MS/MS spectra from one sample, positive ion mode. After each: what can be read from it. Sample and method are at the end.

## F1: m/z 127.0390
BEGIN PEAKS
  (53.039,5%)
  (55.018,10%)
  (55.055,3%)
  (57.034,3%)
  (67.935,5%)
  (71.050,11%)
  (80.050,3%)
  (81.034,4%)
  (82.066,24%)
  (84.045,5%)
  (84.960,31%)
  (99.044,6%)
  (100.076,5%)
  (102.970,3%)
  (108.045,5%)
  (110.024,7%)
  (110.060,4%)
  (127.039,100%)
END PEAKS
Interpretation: Best ion formula, uncertain: C6H7O3+. This scan alone may not settle the call. RT = 6.3 min

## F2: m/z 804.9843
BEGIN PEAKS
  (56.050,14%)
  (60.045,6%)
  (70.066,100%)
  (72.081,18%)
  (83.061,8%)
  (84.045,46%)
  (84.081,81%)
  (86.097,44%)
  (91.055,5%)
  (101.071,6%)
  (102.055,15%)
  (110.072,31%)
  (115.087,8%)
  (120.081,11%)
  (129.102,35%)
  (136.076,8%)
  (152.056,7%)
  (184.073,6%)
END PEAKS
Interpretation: By mass alone: 120.081 C8H10N+, 115.087 C5H11N2O+, 102.055 C4H8NO2+, 101.071 C4H9N2O+, 91.055 C7H7+, 86.097 C5H12N+, 84.081 C5H10N+, 84.045 C4H6NO+, 83.061 C4H7N2+, 72.081 C4H10N+, 70.066 C4H8N+, 60.045 C2H6NO+, 56.050 C3H6N+. Possible markers: 84.081 (lysine or pipecolate immonium), 84.045 (glutamate or glutamine fragment), 70.066 (proline immonium). RT = 6.2 min

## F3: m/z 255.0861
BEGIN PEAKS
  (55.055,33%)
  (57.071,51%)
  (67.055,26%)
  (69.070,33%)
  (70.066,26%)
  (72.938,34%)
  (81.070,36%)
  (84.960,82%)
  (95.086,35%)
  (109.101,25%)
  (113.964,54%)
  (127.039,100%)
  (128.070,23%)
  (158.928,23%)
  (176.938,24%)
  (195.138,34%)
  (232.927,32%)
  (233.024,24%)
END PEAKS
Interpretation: By mass alone: 109.101 C8H13+, 95.086 C7H11+, 81.070 C6H9+, 70.066 C4H8N+, 69.070 C5H9+, 67.055 C5H7+, 57.071 C4H9+, 55.055 C4H7+. Possible markers: 70.066 (proline immonium). RT = 6.3 min

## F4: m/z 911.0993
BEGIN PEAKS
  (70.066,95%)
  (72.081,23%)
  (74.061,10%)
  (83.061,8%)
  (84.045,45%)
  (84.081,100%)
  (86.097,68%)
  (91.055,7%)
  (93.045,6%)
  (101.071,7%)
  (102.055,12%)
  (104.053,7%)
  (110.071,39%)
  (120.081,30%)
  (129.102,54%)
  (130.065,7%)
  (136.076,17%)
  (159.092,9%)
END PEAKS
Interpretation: By mass alone: 159.092 C10H11N2+, 130.065 C9H8N+, 120.081 C8H10N+, 102.055 C4H8NO2+, 101.071 C4H9N2O+, 93.045 C5H5N2+, 91.055 C7H7+, 86.097 C5H12N+, 84.081 C5H10N+, 84.045 C4H6NO+, 83.061 C4H7N2+, 74.061 C3H8NO+, 72.081 C4H10N+, 70.066 C4H8N+. Possible markers: 120.081 (phenylalanine immonium), 86.097 (leucine or isoleucine immonium), 84.081 (lysine or pipecolate immonium). RT = 6.1 min

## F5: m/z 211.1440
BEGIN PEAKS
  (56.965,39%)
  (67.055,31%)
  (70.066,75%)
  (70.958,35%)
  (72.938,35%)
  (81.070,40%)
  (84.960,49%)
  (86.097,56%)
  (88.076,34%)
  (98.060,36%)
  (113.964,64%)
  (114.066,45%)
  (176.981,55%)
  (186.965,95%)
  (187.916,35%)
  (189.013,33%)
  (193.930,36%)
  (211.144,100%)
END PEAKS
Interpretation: Best ion formula, uncertain: C11H19N2O2+. RT = 6.3 min

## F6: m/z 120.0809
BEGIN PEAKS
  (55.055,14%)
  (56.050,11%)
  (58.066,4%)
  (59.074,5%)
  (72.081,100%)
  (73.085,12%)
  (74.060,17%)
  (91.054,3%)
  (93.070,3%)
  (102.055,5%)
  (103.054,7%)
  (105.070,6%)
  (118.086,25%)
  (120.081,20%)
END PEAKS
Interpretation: The ion is C8H10N+. RT = 6.4 min

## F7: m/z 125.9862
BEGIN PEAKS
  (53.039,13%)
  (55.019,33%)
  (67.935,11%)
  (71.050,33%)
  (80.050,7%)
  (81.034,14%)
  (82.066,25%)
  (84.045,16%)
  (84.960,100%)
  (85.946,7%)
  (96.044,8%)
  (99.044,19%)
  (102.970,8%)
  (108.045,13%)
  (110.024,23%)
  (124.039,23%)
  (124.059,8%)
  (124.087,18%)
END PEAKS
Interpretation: No annotation. RT = 6.3 min

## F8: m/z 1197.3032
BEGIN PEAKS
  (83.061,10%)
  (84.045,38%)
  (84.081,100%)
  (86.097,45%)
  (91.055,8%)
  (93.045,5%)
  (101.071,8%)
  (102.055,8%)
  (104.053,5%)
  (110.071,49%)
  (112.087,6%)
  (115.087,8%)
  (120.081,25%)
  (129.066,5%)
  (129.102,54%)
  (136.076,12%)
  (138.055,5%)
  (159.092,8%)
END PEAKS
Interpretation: By mass alone: 159.092 C10H11N2+, 129.066 C5H9N2O2+, 120.081 C8H10N+, 115.087 C5H11N2O+, 102.055 C4H8NO2+, 101.071 C4H9N2O+, 93.045 C5H5N2+, 91.055 C7H7+, 86.097 C5H12N+, 84.081 C5H10N+, 84.045 C4H6NO+, 83.061 C4H7N2+. Possible markers: 120.081 (phenylalanine immonium), 86.097 (leucine or isoleucine immonium), 84.081 (lysine or pipecolate immonium). RT = 6.1 min

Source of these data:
Species: Mus musculus
Acquired on: Q Exactive Plus
Strain: C3H/HeJ
Treatment: infected, vehicle (water)
Method: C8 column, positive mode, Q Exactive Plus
Health: acute Chagas disease
Time: 17 days after infection
Material: liver
Study: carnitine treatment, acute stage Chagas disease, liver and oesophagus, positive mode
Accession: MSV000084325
